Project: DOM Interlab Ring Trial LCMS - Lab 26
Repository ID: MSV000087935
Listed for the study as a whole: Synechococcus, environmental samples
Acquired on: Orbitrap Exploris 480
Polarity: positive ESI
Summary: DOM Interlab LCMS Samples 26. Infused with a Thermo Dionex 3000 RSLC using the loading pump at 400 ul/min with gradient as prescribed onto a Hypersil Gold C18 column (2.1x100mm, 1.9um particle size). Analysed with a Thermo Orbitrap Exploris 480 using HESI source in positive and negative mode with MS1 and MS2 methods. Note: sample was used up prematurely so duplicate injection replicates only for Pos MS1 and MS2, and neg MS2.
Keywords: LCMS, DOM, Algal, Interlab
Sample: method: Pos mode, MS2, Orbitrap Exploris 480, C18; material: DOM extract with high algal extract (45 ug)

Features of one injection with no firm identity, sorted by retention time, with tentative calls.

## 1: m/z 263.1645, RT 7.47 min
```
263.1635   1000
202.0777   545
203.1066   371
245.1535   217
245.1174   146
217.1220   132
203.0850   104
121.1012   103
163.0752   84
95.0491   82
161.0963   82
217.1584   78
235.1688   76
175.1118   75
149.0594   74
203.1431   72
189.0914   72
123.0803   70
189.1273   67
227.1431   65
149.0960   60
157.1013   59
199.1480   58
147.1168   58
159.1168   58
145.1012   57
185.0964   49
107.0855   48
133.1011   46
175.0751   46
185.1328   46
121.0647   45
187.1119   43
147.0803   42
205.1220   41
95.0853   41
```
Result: Neutral losses: H2O to 245.1535, CO to 235.1688, CH2O2 to 217.1584, C2H6O to 217.1220. Assigned ions: 245.1535 C16H21O2+, 217.1220 C14H17O2+, 203.1066 C13H15O2+, 163.0752 C10H11O2+, 161.0963 C11H13O+, 95.0491 C6H7O+. Ion C16H23O3+, likely [M+H]+ of C16H22O3; structure open. Estimated probability 0.87.

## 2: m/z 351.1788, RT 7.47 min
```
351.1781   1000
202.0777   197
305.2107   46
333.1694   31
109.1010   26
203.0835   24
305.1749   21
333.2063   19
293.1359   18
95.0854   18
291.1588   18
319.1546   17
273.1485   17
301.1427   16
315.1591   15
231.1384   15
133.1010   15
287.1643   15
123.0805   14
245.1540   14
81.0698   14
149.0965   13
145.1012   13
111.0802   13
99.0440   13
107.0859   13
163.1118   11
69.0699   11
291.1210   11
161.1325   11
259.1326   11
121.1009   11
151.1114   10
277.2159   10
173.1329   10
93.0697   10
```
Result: Low-mass fragments fit 149.0965 C10H13O+, 145.1012 C11H13+, 133.1010 C10H13+, 111.0802 C7H11O+, 109.1010 C8H13+, 99.0440 C5H7O2+, 95.0854 C7H11+, 81.0698 C6H9+. No formula scored well. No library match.

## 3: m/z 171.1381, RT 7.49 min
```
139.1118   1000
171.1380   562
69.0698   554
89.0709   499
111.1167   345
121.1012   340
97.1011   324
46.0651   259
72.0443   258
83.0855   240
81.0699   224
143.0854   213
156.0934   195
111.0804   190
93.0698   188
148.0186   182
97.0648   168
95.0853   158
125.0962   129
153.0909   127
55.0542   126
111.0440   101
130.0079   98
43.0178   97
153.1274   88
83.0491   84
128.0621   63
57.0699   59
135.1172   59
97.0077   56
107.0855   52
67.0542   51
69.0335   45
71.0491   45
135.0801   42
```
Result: Neutral losses: CH4O to 139.1118, C2H6O to 125.0962, C2H4O2 to 111.1167. Assigned ions: 139.1118 C9H15O+, 111.1167 C8H15+, 97.1011 C7H13+, 69.0698 C5H9+. Ion C10H19O2+, likely [M+H]+ of C10H18O2; structure open. Estimated probability 0.90.

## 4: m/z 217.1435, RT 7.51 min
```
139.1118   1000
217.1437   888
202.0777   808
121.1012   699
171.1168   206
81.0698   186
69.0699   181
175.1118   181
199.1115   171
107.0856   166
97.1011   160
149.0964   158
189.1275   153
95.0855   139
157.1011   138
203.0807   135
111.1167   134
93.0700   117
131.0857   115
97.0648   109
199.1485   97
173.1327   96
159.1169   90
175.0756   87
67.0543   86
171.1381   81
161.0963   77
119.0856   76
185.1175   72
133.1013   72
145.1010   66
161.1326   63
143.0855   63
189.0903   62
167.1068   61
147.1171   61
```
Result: Fragments: 149.0964 C10H13O+, 139.1118 C9H15O+, 107.0856 C8H11+, 97.1011 C7H13+, 81.0698 C6H9+, 69.0699 C5H9+. Tentatively 10-Methoxy-10-oxodecanoic acid, COC(=O)CCCCCCCCC(=O)O or a related isomer (C11H20O4, [M+H]+). Estimated probability 0.66.
Chance of each structure for C11H20O4 [M+H]+: 10-Methoxy-10-oxodecanoic acid, COC(=O)CCCCCCCCC(=O)O 28%; Undecanedioic acid, O=C(O)CCCCCCCCCC(=O)O 5%; something else 67%

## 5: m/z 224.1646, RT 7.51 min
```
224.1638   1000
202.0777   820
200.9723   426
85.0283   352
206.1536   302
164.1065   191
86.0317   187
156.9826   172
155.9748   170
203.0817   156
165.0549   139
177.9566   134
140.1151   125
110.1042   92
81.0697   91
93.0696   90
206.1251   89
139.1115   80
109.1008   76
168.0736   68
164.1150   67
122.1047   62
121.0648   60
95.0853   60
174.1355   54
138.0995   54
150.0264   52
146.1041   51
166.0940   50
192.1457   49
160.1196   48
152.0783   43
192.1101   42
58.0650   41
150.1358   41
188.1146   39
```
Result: Neutral losses: H2O to 206.1536. Assigned ions: 206.1536 C13H20NO+, 164.1065 C10H14NO+, 85.0283 C4H5O2+. Best ion formula, uncertain: C13H22NO2+.

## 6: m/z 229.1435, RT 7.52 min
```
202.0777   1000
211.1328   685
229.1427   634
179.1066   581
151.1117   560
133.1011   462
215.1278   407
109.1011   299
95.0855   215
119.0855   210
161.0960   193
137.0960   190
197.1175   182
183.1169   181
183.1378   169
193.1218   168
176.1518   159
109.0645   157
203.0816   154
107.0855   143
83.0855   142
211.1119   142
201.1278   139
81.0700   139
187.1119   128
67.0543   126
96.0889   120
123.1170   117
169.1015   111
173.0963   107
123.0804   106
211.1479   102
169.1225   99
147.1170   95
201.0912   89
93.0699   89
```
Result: Neutral losses: H2O to 211.1328, CH4O to 197.1175, 2 H2O to 193.1218, CH2O2 to 183.1378. Peaks explained: 211.1328 C12H19O3+, 179.1066 C11H15O2+, 151.1117 C10H15O+. Ion C12H21O4+, likely [M+H]+ of C12H20O4; structure open. Estimated probability 0.94.

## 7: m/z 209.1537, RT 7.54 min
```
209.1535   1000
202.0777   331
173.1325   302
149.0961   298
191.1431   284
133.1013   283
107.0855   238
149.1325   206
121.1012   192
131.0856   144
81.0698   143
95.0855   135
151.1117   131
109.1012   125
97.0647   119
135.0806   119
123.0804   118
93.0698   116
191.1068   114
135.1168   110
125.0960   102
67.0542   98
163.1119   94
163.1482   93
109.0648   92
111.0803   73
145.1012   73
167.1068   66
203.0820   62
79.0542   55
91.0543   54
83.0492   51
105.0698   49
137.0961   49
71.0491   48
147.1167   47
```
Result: Neutral losses: H2O to 191.1431, 2 H2O to 173.1325, C2H6O to 163.1119, C2H4O2 to 149.1325. Fragment formulas: 173.1325 C13H17+, 149.0961 C10H13O+. The ion is C13H21O2+. Estimated probability 1.00.

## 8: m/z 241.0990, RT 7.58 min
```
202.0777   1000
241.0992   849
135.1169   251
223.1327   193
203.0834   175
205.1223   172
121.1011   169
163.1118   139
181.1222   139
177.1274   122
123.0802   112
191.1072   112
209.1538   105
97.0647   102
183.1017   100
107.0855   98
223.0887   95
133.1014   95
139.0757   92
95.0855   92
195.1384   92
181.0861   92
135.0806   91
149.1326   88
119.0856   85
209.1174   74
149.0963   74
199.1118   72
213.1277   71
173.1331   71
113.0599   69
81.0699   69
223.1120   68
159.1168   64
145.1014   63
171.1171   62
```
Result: Neutral losses: HCl to 205.1223. Low-mass fragments fit 163.1118 C11H15O+, 139.0757 C8H11O2+, 135.1169 C10H15+, 135.0806 C9H11O+, 133.1014 C10H13+, 107.0855 C8H11+, 97.0647 C6H9O+, 95.0855 C7H11+. No formula scored well. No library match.

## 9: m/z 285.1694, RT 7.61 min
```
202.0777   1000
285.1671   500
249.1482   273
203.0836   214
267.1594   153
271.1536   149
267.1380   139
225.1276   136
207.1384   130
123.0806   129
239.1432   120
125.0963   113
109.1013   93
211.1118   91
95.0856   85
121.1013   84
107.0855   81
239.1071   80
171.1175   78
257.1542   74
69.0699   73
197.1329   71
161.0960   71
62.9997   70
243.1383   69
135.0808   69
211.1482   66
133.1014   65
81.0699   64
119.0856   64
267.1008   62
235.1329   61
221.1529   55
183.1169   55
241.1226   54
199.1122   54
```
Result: Neutral losses: H2O to 267.1594, 2 H2O to 249.1482. Fragment formulas: 267.1594 C15H23O4+, 249.1482 C15H21O3+. Best ion formula, uncertain: C15H25O5+.

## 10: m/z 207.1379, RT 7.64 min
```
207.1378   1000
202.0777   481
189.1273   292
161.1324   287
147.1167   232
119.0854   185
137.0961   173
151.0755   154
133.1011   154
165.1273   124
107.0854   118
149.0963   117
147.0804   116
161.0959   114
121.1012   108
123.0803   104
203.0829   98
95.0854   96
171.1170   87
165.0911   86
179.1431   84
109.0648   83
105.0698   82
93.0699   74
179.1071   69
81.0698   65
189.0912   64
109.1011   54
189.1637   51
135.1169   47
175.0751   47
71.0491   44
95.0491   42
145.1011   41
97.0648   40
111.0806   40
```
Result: Neutral losses: H2O to 189.1273, CH2O2 to 161.1324, C4H8 to 151.0755, C2H4O2 to 147.1167. Fragments: 189.1273 C13H17O+, 161.1324 C12H17+, 151.0755 C9H11O2+, 147.1167 C11H15+, 137.0961 C9H13O+, 119.0854 C9H11+. The ion is C13H19O2+. Estimated probability 0.99.

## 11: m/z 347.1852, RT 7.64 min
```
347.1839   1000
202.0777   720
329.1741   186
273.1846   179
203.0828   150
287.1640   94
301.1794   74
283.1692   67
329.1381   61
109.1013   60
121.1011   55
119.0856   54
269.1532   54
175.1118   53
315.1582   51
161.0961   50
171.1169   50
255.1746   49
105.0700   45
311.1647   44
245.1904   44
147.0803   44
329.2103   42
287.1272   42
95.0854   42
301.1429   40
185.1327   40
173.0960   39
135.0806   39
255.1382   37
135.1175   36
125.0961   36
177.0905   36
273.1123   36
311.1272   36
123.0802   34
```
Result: Neutral losses: H2O to 329.1741, CH2O2 to 301.1794, C2H4O2 to 287.1640, C2H2O3 to 273.1846. Peaks explained: 329.1741 C20H25O4+, 301.1794 C19H25O3+, 287.1640 C18H23O3+, 283.1692 C19H23O2+, 273.1846 C18H25O2+, 109.1013 C8H13+. Ion C20H27O5+, likely [M+H]+ of C20H26O5; structure open.

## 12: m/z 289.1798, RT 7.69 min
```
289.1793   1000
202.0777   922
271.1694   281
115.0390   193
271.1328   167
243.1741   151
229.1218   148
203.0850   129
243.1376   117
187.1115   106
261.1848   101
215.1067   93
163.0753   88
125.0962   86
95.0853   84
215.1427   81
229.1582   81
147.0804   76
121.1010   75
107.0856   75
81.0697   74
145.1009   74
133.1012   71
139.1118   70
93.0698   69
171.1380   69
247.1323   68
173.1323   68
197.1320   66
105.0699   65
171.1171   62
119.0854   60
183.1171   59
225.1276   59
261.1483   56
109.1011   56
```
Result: Neutral losses: H2O to 271.1694, CO to 261.1848, CH2O2 to 243.1741, C2H6O to 243.1376. Peaks explained: 271.1694 C18H23O2+, 243.1741 C17H23O+, 243.1376 C16H19O2+, 229.1218 C15H17O2+, 187.1115 C13H15O+, 115.0390 C5H7O3+. The ion is C18H25O3+.

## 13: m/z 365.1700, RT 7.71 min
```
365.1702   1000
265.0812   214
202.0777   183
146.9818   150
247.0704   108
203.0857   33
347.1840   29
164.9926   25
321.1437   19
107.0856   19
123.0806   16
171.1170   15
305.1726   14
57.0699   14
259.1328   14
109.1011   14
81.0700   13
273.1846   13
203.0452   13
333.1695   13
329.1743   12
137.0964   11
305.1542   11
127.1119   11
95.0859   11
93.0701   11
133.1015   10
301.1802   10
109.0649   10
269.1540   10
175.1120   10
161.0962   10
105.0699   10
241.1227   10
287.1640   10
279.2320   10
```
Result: Fragment formulas: 265.0812 C8H19NaO6P+, 247.0704 C8H17NaO5P+, 164.9926 C2H7NaO5P+, 146.9818 C2H5NaO4P+. Likely bis(2-butoxyethyl) 2-hydroxyethyl phosphate, CCCCOCCOP(=O)(OCCO)OCCOCCCC (C14H31O7P, [M+Na]+). Estimated probability 0.71.
Chance of each structure for C14H31O7P [M+Na]+: bis(2-butoxyethyl) 2-hydroxyethyl phosphate, CCCCOCCOP(=O)(OCCO)OCCOCCCC 71%; something else 29%

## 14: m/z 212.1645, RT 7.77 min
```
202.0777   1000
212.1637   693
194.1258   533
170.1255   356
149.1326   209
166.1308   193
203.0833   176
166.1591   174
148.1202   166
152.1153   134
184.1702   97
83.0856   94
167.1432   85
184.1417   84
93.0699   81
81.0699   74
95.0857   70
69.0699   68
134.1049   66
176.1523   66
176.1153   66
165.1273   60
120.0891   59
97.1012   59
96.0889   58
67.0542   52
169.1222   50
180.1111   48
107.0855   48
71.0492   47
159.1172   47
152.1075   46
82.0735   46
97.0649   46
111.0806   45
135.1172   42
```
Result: Neutral losses: CH2O2 to 166.1591. Fragments: 184.1702 C11H22NO+, 166.1591 C11H20N+, 149.1326 C11H17+, 83.0856 C6H11+. Best ion formula, uncertain: C12H22NO2+.

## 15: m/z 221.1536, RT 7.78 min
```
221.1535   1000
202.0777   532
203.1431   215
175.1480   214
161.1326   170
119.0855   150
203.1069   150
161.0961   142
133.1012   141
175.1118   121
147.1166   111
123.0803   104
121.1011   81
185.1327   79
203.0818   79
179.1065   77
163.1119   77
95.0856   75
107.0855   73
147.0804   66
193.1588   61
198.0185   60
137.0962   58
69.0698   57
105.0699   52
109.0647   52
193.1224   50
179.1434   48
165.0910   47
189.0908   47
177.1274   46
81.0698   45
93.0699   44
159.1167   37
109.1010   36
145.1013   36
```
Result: Neutral losses: H2O to 203.1431, CH2O2 to 175.1480, C2H6O to 175.1118, C2H4O2 to 161.1326. Fragment formulas: 203.1431 C14H19O+, 175.1480 C13H19+, 161.1326 C12H17+, 119.0855 C9H11+. The ion is C14H21O2+. Estimated probability 1.00.

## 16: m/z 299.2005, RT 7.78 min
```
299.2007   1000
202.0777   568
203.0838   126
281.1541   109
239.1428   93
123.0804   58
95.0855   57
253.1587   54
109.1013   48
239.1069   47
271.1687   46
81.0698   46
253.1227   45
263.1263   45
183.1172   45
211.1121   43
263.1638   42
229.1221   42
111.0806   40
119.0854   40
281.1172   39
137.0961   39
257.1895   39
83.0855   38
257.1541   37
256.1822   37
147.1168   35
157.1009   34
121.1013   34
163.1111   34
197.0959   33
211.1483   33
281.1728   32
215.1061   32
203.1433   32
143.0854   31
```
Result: Assigned ions: 253.1587 C18H21O+, 239.1428 C17H19O+, 109.1013 C8H13+, 95.0855 C7H11+. Best ion formula, uncertain: C20H27O2+.
